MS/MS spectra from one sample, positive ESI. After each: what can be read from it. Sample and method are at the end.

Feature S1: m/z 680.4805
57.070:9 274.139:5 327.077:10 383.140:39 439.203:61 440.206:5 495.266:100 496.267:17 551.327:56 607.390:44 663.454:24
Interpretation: [M+NH4]+ of C42H63O4P, probably Tris(2,4-di-tert-butylphenyl)phosphate, CC(C)(C)c1ccc(OP(=O)(Oc2ccc(C(C)(C)C)cc2C(C)(C)C)Oc2ccc(C(C)(C)C)cc2C(C)(C)C)c(C(C)(C)C)c1. Class: Organic phosphoric acids and derivatives. Observed at 451 s.
Structure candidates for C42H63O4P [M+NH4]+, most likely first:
  Tris(2,4-di-tert-butylphenyl)phosphate, CC(C)(C)c1ccc(OP(=O)(Oc2ccc(C(C)(C)C)cc2C(C)(C)C)Oc2ccc(C(C)(C)C)cc2C(C)(C)C)c(C(C)(C)C)c1 (85%)
  not listed (15%)
Assigned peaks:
  m/z 57.070 C4H9+ from *C(C)(C)C
  m/z 327.077 C18H16O4P+
  m/z 383.140 C22H24O4P+
  m/z 439.203 C26H32O4P+
  m/z 495.266 C30H40O4P+ (loss of C12H27N)
  m/z 551.327 C34H48O4P+ (loss of C8H19N)
  m/z 607.390 C38H56O4P+ (loss of C4H11N)
  m/z 663.454 C42H64O4P+ (loss of NH3)

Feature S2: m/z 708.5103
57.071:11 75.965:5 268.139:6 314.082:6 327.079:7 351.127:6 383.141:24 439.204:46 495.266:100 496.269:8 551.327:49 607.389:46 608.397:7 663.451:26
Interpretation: Precursor loses C2H7N to 663.451. Fragments with one fitting formula: 57.071 C4H9+. Formula: undetermined. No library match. Observed at 452 s.

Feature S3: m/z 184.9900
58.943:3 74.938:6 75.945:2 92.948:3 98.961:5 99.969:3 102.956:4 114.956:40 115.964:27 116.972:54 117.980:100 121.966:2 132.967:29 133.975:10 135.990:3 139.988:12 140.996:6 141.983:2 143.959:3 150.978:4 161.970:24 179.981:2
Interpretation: Likely inorganic or metal-containing ion. Observed at 452 s.

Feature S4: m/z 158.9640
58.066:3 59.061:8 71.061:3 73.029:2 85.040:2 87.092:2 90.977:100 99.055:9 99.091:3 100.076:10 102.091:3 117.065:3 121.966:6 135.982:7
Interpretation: Formula: undetermined. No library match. Observed at 455 s.

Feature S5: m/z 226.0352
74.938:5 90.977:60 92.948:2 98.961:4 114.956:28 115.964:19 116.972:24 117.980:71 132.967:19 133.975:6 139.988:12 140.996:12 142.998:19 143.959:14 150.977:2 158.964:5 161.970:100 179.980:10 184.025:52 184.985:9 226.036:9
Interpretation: Likely inorganic or metal-containing ion. Observed at 456 s.

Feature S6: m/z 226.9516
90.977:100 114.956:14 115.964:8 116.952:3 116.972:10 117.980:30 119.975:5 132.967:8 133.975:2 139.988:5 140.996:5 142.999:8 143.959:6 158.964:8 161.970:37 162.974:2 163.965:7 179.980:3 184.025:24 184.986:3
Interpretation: Likely inorganic or metal-containing ion. Observed at 458 s.

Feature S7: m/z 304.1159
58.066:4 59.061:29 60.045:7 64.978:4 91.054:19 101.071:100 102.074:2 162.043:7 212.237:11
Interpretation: Fragments with one fitting formula: 101.071 C4H9N2O+, 91.054 C7H7+, 60.045 C2H6NO+, 59.061 C2H7N2+. Ranked ion formulas (unconfirmed): C12H14N7O3+ (score 0.18, explains 73%). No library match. Observed at 459 s.

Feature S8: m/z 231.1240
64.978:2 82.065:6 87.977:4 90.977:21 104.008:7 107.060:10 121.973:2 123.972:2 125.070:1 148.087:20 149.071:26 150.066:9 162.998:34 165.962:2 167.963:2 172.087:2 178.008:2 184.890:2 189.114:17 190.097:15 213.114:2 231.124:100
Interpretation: Ion formula C12H15N4O+; adduct and structure open. This scan alone may not settle the call. Observed at 459 s.
Assigned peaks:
  m/z 82.065 C5H8N+ (loss of C7H7N3O)
  m/z 107.060 C6H7N2+ (loss of C6H8N2O)
  m/z 148.087 C8H10N3+ (loss of C4H5NO)
  m/z 149.071 C8H9N2O+ (loss of C4H6N2)
  m/z 150.066 C7H8N3O+ (loss of C5H7N)
  m/z 172.087 C10H10N3+ (loss of C2H5NO)
  m/z 189.114 C10H13N4+ (loss of C2H2O)
  m/z 190.097 C10H12N3O+ (loss of C2H3N)
  m/z 213.114 C12H13N4+ (loss of H2O)
  m/z 231.124 precursor

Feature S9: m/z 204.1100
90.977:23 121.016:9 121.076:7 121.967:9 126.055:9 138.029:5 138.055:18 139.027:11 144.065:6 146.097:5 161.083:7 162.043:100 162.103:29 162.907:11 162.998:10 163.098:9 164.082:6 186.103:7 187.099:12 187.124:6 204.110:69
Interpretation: Fragments with one fitting formula: 162.103 C9H12N3+, 144.065 C6H10NO3+, 121.076 C7H9N2+. Formula: undetermined. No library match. Observed at 459 s.

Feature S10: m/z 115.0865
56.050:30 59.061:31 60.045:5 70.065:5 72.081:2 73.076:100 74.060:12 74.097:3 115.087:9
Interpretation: Likely formula C5H10N2O ([M+H]+, ion C5H11N2O+). Observed at 460 s.
Structure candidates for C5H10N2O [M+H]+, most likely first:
  N-(1-aminopropylidene)acetamide, CCC(N)=NC(C)=O (10%)
  N-ethanimidoyl-N-methylacetamide, CC(=N)N(C)C(C)=O (5%)
  not listed (85%)
Assigned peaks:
  m/z 56.050 C3H6N+ (loss of C2H5NO)
  m/z 59.061 C2H7N2+ (loss of C3H4O)
  m/z 60.045 C2H6NO+ (loss of C3H5N)
  m/z 70.065 C4H8N+ (loss of CH3NO)
  m/z 73.076 C3H9N2+ (loss of C2H2O)
  m/z 74.060 C3H8NO+ (loss of C2H3N)
  m/z 115.087 precursor

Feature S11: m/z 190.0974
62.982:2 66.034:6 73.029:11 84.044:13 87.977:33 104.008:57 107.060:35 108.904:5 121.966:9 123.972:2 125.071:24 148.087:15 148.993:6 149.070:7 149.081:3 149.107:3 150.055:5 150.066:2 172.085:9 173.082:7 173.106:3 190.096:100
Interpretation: Best ion formula, uncertain: C10H12N3O+. Observed at 463 s.

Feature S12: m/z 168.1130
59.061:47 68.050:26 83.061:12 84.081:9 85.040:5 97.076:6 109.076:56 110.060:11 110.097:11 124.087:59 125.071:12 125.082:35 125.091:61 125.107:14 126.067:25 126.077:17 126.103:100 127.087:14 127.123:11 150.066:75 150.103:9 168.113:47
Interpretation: Best ion formula, uncertain: C8H14N3O+. Observed at 464 s.
Assigned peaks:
  m/z 59.061 C2H7N2+ (loss of C6H7NO)
  m/z 68.050 C4H6N+ (loss of C4H8N2O)
  m/z 83.061 C4H7N2+ (loss of C4H7NO)
  m/z 84.081 C5H10N+ (loss of C3H4N2O)
  m/z 85.040 C3H5N2O+ (loss of C5H9N)
  m/z 97.076 C5H9N2+ (loss of C3H5NO)
  m/z 109.076 C6H9N2+ (loss of C2H5NO)
  m/z 110.060 C6H8NO+ (loss of C2H6N2)
  m/z 110.097 C7H12N+ (loss of CH2N2O)
  m/z 124.087 C6H10N3+ (loss of C2H4O)
  m/z 125.071 C6H9N2O+ (loss of C2H5N)
  m/z 125.107 C7H13N2+ (loss of HNCO)
  m/z 126.067 C5H8N3O+ (loss of C3H6)
  m/z 126.103 C6H12N3+ (loss of C2H2O)
  m/z 127.087 C6H11N2O+ (loss of C2H3N)
  m/z 150.103 C8H12N3+ (loss of H2O)
  m/z 168.113 precursor

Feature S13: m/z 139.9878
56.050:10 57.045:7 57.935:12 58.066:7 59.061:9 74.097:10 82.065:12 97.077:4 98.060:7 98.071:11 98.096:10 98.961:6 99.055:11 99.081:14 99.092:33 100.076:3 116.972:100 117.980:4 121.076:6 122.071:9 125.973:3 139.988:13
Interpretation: Likely nickel adduct ion: NiC4H6N2+. Observed at 464 s.

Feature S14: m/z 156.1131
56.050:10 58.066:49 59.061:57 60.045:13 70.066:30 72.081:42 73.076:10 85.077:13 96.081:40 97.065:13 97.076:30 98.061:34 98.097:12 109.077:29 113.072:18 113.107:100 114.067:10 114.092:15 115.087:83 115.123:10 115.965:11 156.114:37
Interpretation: Best ion formula, uncertain: C7H14N3O+. Observed at 464 s.
Assigned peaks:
  m/z 56.050 C3H6N+ (loss of C4H8N2O)
  m/z 58.066 C3H8N+ (loss of C4H6N2O)
  m/z 59.061 C2H7N2+ (loss of C5H7NO)
  m/z 60.045 C2H6NO+ (loss of C5H8N2)
  m/z 70.066 C4H8N+ (loss of C3H6N2O)
  m/z 72.081 C4H10N+ (loss of C3H4N2O)
  m/z 73.076 C3H9N2+ (loss of C4H5NO)
  m/z 85.077 C4H9N2+ (loss of C3H5NO)
  m/z 96.081 C6H10N+ (loss of CH4N2O)
  m/z 97.065 C6H9O+ (loss of CH5N3)
  m/z 97.076 C5H9N2+ (loss of C2H5NO)
  m/z 98.061 C5H8NO+ (loss of C2H6N2)
  m/z 98.097 C6H12N+ (loss of CH2N2O)
  m/z 109.077 C6H9N2+ (loss of CH5NO)
  m/z 113.072 C5H9N2O+ (loss of C2H5N)
  m/z 113.107 C6H13N2+ (loss of HNCO)
  m/z 114.067 C4H8N3O+ (loss of C3H6)
  m/z 114.092 C6H12NO+ (loss of CH2N2)
  m/z 115.087 C5H11N2O+ (loss of C2H3N)
  m/z 156.114 precursor

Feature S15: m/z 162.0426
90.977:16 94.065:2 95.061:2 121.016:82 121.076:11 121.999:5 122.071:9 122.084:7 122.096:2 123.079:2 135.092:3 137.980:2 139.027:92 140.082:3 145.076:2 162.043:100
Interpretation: Formula: undetermined. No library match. Observed at 465 s.

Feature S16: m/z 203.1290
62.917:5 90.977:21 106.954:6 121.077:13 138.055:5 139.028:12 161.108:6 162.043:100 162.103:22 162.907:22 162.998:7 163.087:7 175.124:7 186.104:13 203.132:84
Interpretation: Precursor loses NH3 to 186.104. Fragments with one fitting formula: 161.108 C10H13N2+. Formula: undetermined. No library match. Observed at 466 s.

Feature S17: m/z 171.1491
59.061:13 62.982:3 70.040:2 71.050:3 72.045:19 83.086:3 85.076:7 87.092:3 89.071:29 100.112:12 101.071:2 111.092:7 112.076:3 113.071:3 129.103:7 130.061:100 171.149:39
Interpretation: Likely formula C9H18N2O ([M+H]+, ion C9H19N2O+). Observed at 467 s.

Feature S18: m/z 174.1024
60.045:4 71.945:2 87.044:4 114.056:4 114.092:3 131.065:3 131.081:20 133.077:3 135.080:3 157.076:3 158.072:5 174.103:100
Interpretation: Best ion formula, uncertain: C10H12N3+. Observed at 467 s.

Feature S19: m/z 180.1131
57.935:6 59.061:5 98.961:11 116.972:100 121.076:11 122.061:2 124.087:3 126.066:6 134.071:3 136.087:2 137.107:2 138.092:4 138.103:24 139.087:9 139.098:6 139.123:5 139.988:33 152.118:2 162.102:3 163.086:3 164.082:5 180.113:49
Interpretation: Likely formula C9H13N3O ([M+H]+, ion C9H14N3O+). Some main peaks are unassigned, so the spectrum may be mixed. Observed at 469 s.

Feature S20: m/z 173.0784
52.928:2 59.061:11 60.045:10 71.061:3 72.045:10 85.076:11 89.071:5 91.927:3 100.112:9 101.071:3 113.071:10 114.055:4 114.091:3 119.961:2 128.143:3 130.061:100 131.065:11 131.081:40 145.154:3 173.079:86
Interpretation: Fragments with one fitting formula: 131.081 C5H11N2O2+, 113.071 C5H9N2O+. Formula: undetermined. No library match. Observed at 470 s.

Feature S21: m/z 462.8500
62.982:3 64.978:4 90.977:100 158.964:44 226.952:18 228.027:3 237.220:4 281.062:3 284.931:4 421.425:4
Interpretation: Likely salt cluster ion: C4H8O10Cl2Na6K+. Observed at 470 s.

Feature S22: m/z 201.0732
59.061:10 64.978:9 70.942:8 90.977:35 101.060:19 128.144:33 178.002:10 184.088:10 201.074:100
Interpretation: Best ion formula, uncertain: C7H14NaO5+. This scan alone may not settle the call. Observed at 470 s.

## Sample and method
Source given for the study: environmental samples
Instrument: Q Exactive
Preparation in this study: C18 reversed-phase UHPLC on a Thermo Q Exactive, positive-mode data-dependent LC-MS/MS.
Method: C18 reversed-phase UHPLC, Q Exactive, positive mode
Dataset: EMP 500 Metabolomics
